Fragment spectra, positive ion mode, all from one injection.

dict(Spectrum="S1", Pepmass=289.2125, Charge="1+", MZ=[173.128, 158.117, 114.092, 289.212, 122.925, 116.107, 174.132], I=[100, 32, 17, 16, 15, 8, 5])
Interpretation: C14H29N2O4+; most likely C14H28N2O4 as [M+H]+. No structure assigned. This scan alone may not settle the call. RT = 18 s.
Fragment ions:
  289.212 C14H29N2O4+ precursor
  173.128 C8H17N2O2+ (C6H12O2 lost)
  158.117 C8H16NO2+ (C6H13NO2 lost)
  116.107 C6H14NO+ (C8H15NO3 lost)
  114.092 C6H12NO+ (C8H17NO3 lost)

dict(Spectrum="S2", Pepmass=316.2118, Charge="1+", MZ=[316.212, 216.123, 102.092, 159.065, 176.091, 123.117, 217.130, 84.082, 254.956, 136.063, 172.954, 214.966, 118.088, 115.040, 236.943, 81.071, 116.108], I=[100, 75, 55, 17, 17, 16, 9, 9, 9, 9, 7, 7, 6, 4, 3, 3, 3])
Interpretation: C16H30NO5+; most likely C16H29NO5 as [M+H]+. No structure assigned. RT = 24 s.
Structure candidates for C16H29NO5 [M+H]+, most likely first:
  COC(=O)CCC(=O)OCCN1C(C)(C)CC(O)CC1(C)C (38%)
  C=C(CC(=O)OC)OOCCN1C(C)(C)CC(O)CC1(C)C (22%)
  something else (40%)
Fragment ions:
  316.212 C16H30NO5+ precursor
  216.123 C10H18NO4+ (C6H12O lost)
  176.091 C7H14NO4+ (C9H16O lost)
  159.065 C7H11O4+ (C9H19NO lost)
  123.117 C9H15+ (C7H15NO5 lost)
  118.088 C5H12NO2+ (C11H18O3 lost)
  116.108 C6H14NO+
  115.040 C5H7O3+
  102.092 C5H12NO+
  84.082 C5H10N+
  81.071 C6H9+

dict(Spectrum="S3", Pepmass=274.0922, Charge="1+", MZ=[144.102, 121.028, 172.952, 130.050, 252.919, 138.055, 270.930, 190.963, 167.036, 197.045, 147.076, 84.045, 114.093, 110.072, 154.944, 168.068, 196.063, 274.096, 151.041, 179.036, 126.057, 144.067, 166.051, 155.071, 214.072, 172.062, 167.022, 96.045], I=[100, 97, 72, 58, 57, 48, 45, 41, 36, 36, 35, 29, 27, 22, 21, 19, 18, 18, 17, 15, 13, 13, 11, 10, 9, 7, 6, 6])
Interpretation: Tentative composition C11H16NO7+. RT = 24 s.
Structure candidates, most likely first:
  5-N-Acetyl-2-deoxy-2,3-didehydro-neuraminic acid, CC(=O)NC1C(O)C=C(C(=O)O)OC1C(O)C(O)CO as [M+H-H2O]+ (8%)
  N-acetylneuraminate, CC(=O)NC1C(O)CC(O)(C(=O)O)OC1C(O)C(O)CO as [M+H-2H2O]+ (6%)
  something else (86%)
Fragment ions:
  274.096 C11H16NO7+ precursor
  214.072 C9H12NO5+ (C2H4O2 lost)
  197.045 C9H9O5+ (C2H7NO2 lost)
  172.062 C7H10NO4+ (C4H6O3 lost)
  166.051 C8H8NO3+ (C3H8O4 lost)
  144.102 C7H14NO2+ (C4H2O5 lost)
  138.055 C7H8NO2+ (C4H8O5 lost)
  130.050 C5H8NO3+ (C6H8O4 lost)
  121.028 C7H5O2+ (C4H11NO5 lost)
  114.093 C6H12NO+ (C5H4O6 lost)
  96.045 C5H6NO+ (C6H10O6 lost)
  84.045 C4H6NO+ (C7H10O6 lost)

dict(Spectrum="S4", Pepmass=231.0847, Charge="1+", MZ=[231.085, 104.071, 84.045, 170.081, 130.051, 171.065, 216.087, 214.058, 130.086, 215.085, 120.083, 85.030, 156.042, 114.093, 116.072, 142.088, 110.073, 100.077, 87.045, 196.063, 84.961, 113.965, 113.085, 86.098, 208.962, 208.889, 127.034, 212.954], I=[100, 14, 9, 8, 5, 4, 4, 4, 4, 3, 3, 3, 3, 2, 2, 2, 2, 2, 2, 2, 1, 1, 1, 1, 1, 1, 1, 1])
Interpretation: Tentative composition C9H12N4NaO2+. This ion alone may not settle the call. RT = 26 s.
Fragment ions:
  231.085 C9H12N4NaO2+ precursor
  214.058 C9H9N3NaO2+ (NH3 lost)
  171.065 C7H8N4Na+ (C2H4O2 lost)
  156.042 C8H7NNaO+ (CH5N3O lost)
  116.072 C5H10NO2+ (C4H2N3Na lost)
  114.093 C6H12NO+ (C3N3NaO lost)
  104.071 C4H10NO2+ (C5H2N3Na lost)
  100.077 C5H10NO+ (C4H2N3NaO lost)
  87.045 C4H7O2+ (C5H5N4Na lost)
  85.030 C4H5O2+ (C5H7N4Na lost)
  84.045 C4H6NO+ (C5H6N3NaO lost)

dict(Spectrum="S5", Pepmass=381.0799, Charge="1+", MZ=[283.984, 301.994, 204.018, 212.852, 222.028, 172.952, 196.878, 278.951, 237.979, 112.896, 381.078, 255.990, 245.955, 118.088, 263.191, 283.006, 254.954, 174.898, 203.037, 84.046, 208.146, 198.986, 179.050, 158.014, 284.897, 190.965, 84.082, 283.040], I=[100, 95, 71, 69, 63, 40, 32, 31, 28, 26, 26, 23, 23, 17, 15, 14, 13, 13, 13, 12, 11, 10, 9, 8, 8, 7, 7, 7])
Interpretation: Reads as inorganic or metal-containing ion. This scan alone may not settle the call. RT = 20 s

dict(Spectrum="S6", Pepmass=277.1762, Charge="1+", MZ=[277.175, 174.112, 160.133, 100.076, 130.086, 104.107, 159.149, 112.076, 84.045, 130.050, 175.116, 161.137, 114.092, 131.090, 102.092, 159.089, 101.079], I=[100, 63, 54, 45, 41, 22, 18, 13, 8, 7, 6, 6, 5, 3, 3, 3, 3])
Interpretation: C12H25N2O5+; most likely C12H24N2O5 as [M+H]+. No structure assigned. Class: Oxazinanes. RT = 19 s.
Structure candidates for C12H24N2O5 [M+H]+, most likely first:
  [O-][N+]1(CCOCC[N+]2([O-])CCOCC2)CCOCC1 (in silico) (15%)
  4-[2-(2-morpholin-4-yloxyethoxy)ethoxy]morpholine, C(CON1CCOCC1)OCCON1CCOCC1 (4%)
  something else (81%)
Fragment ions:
  277.175 C12H25N2O5+ precursor
  174.112 C8H16NO3+ (C4H9NO2 lost)
  160.133 C8H18NO2+ (C4H7NO3 lost)
  159.149 C8H19N2O+ (C4H6O4 lost)
  130.086 C6H12NO2+ (C6H13NO3 lost)
  130.050 C5H8NO3+ (C7H17NO2 lost)
  114.092 C6H12NO+ (C6H13NO4 lost)
  112.076 C6H10NO+ (C6H15NO4 lost)
  104.107 C5H14NO+ (C7H11NO4 lost)
  102.092 C5H12NO+ (C7H13NO4 lost)
  100.076 C5H10NO+ (C7H15NO4 lost)
  84.045 C4H6NO+ (C8H19NO4 lost)

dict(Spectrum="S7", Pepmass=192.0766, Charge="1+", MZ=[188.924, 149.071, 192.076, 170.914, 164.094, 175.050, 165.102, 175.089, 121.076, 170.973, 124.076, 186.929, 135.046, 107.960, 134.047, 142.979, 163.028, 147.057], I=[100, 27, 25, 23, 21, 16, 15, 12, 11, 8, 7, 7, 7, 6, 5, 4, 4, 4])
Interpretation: Composition C9H10N3O2+; not identified further. This scan alone may not settle the call. Much of the strong signal is not assigned to this ion. RT = 27 s

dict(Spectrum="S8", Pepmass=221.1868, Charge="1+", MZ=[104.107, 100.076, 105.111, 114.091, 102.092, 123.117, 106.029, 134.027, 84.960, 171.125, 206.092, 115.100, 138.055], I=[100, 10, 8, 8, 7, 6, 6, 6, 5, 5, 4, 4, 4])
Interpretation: C10H25N2O3+; most likely C10H24N2O3 as [M+H]+. No structure assigned. This scan alone may not settle the call. RT = 20 s.
Fragment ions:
  123.117 C9H15+ (CH10N2O3 lost)
  114.091 C6H12NO+ (C4H13NO2 lost)
  104.107 C5H14NO+ (C5H11NO2 lost)
  102.092 C5H12NO+ (C5H13NO2 lost)
  100.076 C5H10NO+ (C5H15NO2 lost)

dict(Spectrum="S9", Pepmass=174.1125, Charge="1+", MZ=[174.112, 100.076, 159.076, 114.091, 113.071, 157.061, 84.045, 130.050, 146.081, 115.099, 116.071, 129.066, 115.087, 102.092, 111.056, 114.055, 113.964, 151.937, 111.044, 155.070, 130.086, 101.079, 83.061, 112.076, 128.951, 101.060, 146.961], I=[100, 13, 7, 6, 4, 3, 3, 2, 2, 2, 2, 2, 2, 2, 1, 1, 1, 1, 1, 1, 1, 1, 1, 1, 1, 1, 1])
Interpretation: C8H16NO3+; most likely C8H15NO3 as [M+H]+. No structure assigned. This scan alone may not settle the call. RT = 24 s.
Fragment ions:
  174.112 C8H16NO3+ precursor
  146.081 C6H12NO3+ (C2H4 lost)
  130.086 C6H12NO2+ (C2H4O lost)
  130.050 C5H8NO3+ (C3H8 lost)
  116.071 C5H10NO2+ (C3H6O lost)
  114.091 C6H12NO+ (C2H4O2 lost)
  114.055 C5H8NO2+ (C3H8O lost)
  112.076 C6H10NO+ (C2H6O2 lost)
  111.044 C6H7O2+ (C2H9NO lost)
  102.092 C5H12NO+ (C3H4O2 lost)
  101.060 C5H9O2+ (C3H7NO lost)
  100.076 C5H10NO+ (C3H6O2 lost)
  84.045 C4H6NO+ (C4H10O2 lost)

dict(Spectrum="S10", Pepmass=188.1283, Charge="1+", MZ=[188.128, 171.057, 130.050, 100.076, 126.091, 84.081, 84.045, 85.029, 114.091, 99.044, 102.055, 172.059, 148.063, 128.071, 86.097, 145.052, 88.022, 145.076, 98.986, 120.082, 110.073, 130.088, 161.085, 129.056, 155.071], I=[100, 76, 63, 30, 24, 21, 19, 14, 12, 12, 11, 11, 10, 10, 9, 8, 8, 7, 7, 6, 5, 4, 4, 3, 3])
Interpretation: Tentative composition C9H18NO3+. RT = 26 s.
Fragment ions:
  188.128 C9H18NO3+ precursor
  130.088 C6H12NO2+ (C3H6O lost)
  130.050 C5H8NO3+ (C4H10 lost)
  129.056 C6H9O3+ (C3H9N lost)
  128.071 C6H10NO2+ (C3H8O lost)
  126.091 C7H12NO+ (C2H6O2 lost)
  114.091 C6H12NO+ (C3H6O2 lost)
  102.055 C4H8NO2+ (C5H10O lost)
  100.076 C5H10NO+ (C4H8O2 lost)
  99.044 C5H7O2+ (C4H11NO lost)
  86.097 C5H12N+ (C4H6O3 lost)
  85.029 C4H5O2+ (C5H13NO lost)
  84.081 C5H10N+ (C4H8O3 lost)
  84.045 C4H6NO+ (C5H12O2 lost)

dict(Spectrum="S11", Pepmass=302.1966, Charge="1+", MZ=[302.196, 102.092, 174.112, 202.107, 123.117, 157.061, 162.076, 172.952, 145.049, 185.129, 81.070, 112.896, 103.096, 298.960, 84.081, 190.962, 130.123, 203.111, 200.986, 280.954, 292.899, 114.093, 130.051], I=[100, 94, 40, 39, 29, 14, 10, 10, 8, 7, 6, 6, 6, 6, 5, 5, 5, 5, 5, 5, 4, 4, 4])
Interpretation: C15H28NO5+; most likely C15H27NO5 as [M+H]+. No structure assigned. RT = 21 s.
Structure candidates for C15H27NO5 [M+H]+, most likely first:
  CC1(C)CC(OC(=O)CCC(=O)O)CC(C)(C)N1CCO (19%)
  CCON1C(C)(C)CC(OC(=O)CCC(=O)O)CC1(C)C (4%)
  something else (77%)
Fragment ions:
  302.196 C15H28NO5+ precursor
  202.107 C9H16NO4+ (C6H12O lost)
  174.112 C8H16NO3+ (C7H12O2 lost)
  162.076 C6H12NO4+ (C9H16O lost)
  145.049 C6H9O4+ (C9H19NO lost)
  130.123 C7H16NO+ (C8H12O4 lost)
  123.117 C9H15+ (C6H13NO5 lost)
  114.093 C6H12NO+ (C9H16O4 lost)
  102.092 C5H12NO+
  84.081 C5H10N+
  81.070 C6H9+

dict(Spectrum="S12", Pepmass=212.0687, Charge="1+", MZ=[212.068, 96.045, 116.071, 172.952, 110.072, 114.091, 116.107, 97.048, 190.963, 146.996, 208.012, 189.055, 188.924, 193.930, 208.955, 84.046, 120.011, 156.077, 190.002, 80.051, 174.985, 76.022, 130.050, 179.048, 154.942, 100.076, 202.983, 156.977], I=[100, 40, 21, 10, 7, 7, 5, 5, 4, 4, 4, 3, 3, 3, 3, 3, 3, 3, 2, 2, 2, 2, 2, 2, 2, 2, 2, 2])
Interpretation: Tentative composition C8H15KNO3+. This ion alone may not settle the call. RT = 20 s.
Fragment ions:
  212.068 C8H15KNO3+ precursor
  130.050 C5H8NO3+ (C3H7K lost)
  116.107 C6H14NO+ (C2HKO2 lost)
  116.071 C5H10NO2+ (C3H5KO lost)
  114.091 C6H12NO+ (C2H3KO2 lost)
  100.076 C5H10NO+ (C3H5KO2 lost)
  96.045 C5H6NO+ (C3H9KO2 lost)
  84.046 C4H6NO+ (C4H9KO2 lost)
  80.051 C5H6N+ (C3H9KO3 lost)

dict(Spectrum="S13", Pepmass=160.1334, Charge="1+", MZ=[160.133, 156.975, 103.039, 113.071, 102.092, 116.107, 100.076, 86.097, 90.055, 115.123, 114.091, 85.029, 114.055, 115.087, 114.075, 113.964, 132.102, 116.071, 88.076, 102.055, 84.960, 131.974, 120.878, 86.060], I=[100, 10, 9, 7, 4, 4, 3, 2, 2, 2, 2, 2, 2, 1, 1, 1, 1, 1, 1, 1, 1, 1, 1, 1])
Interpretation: Composition C8H18NO2+; not identified further. RT = 20 s

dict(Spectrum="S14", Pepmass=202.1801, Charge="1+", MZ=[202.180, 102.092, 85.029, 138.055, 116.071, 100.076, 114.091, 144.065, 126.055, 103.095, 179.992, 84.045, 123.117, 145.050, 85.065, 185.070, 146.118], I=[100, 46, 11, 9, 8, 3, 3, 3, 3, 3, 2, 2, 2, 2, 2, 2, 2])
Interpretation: Likely 4-Hydroxy-1-(2-hydroxyethyl)-2,2,6,6-tetramethylpiperidine, CC1(C)CC(O)CC(C)(C)N1CCO (C11H23NO2, [M+H]+). RT = 25 s.
Structure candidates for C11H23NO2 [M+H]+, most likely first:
  4-Hydroxy-1-(2-hydroxyethyl)-2,2,6,6-tetramethylpiperidine, CC1(C)CC(O)CC(C)(C)N1CCO (71%)
  1-hydroxy-2,2,6-trimethyl-6-propylpiperidin-4-ol, CCCC1(C)CC(O)CC(C)(C)N1O (3%)
  something else (26%)
Fragment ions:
  202.180 C11H24NO2+ precursor
  146.118 C7H16NO2+ (C4H8 lost)
  123.117 C9H15+ (C2H9NO2 lost)
  116.071 C5H10NO2+ (C6H14 lost)
  114.091 C6H12NO+ (C5H12O lost)
  102.092 C5H12NO+ (C6H12O lost)
  100.076 C5H10NO+ (C6H14O lost)
  85.065 C5H9O+ (C6H15NO lost)
  85.029 C4H5O2+ (C7H19N lost)
  84.045 C4H6NO+ (C7H18O lost)

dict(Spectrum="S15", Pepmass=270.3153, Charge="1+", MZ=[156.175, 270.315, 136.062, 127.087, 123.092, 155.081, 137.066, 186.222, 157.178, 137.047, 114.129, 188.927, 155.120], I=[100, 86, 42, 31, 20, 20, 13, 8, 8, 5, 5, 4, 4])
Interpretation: Tentative composition C18H40N+. RT = 25 s

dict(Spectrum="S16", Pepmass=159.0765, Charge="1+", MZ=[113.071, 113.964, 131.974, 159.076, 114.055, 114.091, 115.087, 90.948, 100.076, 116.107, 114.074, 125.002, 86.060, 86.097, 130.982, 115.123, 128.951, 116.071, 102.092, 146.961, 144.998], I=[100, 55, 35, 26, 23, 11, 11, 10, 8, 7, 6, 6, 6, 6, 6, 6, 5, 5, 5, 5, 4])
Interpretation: C6H11N2O3+; most likely C6H10N2O3 as [M+H]+. No structure assigned. Class: Carboxylic acids and derivatives. RT = 23 s.
Fragment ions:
  159.076 C6H11N2O3+ precursor
  116.071 C5H10NO2+ (HNCO lost)
  115.087 C5H11N2O+ (CO2 lost)
  114.055 C5H8NO2+ (CH3NO lost)
  113.071 C5H9N2O+ (CH2O2 lost)
  100.076 C5H10NO+ (CHNO2 lost)
  86.060 C4H8NO+ (C2H3NO2 lost)

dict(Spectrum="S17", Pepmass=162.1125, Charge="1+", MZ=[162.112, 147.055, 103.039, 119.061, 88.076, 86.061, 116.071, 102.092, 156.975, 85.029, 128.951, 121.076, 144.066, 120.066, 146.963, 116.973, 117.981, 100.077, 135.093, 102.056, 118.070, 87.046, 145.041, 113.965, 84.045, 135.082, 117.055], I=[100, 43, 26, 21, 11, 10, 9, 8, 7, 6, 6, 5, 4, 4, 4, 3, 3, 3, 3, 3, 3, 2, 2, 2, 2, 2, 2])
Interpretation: Tentative composition C7H16NO3+. RT = 26 s

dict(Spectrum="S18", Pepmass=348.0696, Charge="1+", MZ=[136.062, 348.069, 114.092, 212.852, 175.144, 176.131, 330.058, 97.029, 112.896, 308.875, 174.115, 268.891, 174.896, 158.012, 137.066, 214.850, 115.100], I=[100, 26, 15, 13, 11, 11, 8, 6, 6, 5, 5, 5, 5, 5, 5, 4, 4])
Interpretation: [M+H]+ of C10H14N5O7P; a weak lead is adenosine 5'-monophosphate, Nc1ncnc2c1ncn2C1OC(COP(=O)(O)O)C(O)C1O or something close to it. RT = 20 s.
Structure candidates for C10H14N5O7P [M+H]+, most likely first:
  adenosine 5'-monophosphate, Nc1ncnc2c1ncn2C1OC(COP(=O)(O)O)C(O)C1O (21%)
  2'-Adenylic acid, Nc1ncnc2c1ncn2C1OC(CO)C(O)C1OP(=O)(O)O (6%)
  Alpha-adenosine monophosphate, Nc1ncnc2ncn(C3OC(COP(=O)(O)O)C(O)C3O)c12 (3%)
  something else (70%)
Fragment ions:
  348.069 C10H15N5O7P+ precursor
  330.058 C10H13N5O6P+ (H2O lost)
  114.092 C6H12NO+
  97.029 C5H5O2+

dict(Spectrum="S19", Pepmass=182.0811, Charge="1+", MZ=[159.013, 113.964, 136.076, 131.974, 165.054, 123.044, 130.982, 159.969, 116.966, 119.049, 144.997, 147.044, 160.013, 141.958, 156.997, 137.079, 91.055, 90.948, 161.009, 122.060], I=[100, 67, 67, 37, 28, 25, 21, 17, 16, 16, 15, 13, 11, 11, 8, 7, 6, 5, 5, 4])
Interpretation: Composition C9H12NO3+; not identified further. Much of the strong signal is not assigned to this ion. RT = 27 s

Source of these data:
Organism: Homo sapiens
Mass spectrometer: Q Exactive
Preparation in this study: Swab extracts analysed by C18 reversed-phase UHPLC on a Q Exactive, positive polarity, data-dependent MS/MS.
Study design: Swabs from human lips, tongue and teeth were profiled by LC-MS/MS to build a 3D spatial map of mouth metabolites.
Material: mouth swab
Method: C18 RP-UHPLC, Q Exactive, positive mode
Data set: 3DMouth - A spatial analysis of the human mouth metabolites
